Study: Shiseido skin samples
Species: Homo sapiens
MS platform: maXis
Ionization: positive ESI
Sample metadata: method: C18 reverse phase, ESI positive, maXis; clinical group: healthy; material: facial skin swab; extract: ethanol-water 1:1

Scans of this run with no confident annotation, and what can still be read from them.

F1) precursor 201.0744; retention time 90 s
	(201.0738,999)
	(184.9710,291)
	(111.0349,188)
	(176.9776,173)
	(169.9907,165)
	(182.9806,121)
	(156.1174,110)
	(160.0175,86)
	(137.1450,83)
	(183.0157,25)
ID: Reads as inorganic or metal-containing ion. This scan alone may not settle the call.

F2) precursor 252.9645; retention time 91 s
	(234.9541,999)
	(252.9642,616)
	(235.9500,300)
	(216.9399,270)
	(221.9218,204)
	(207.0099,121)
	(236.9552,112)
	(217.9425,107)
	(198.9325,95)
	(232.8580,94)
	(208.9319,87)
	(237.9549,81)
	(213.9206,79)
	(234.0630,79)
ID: Reads as inorganic or metal-containing ion.

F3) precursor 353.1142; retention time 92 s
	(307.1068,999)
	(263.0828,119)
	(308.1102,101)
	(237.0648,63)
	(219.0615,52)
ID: Best ion formula, uncertain: C19H17N2O5+. This scan alone may not settle the call.
Peak formulas, by exact mass: 307.1068: C18H15N2O3+ (loss of CH2O2); 263.0828: C16H11N2O2+ (loss of C3H6O3); 237.0648: C14H9N2O2+ (loss of C5H8O3)

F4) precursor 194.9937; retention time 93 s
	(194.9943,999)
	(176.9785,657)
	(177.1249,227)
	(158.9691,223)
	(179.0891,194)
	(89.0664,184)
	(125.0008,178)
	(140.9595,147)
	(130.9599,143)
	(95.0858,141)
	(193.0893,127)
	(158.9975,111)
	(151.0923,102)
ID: Reads as inorganic or metal-containing ion. This scan alone may not settle the call.

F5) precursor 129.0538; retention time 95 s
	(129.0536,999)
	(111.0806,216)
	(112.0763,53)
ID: Best ion formula, uncertain: C6H9O3+. This scan alone may not settle the call.

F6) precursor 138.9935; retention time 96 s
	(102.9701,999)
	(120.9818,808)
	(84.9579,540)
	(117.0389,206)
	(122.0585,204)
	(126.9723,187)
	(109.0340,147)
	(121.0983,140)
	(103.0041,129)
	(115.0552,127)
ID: Probably not a sample metabolite as such: calcium adduct ion, CaCH7O5+.

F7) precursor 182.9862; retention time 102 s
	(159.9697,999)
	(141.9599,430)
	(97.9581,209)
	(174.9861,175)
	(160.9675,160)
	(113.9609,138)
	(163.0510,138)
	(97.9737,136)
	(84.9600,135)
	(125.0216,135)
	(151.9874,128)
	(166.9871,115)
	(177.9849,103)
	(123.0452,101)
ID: Reads as inorganic or metal-containing ion.

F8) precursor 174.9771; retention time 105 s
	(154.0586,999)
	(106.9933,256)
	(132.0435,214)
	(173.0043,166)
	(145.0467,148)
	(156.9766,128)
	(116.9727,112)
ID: Reads as inorganic or metal-containing ion. This scan alone may not settle the call.
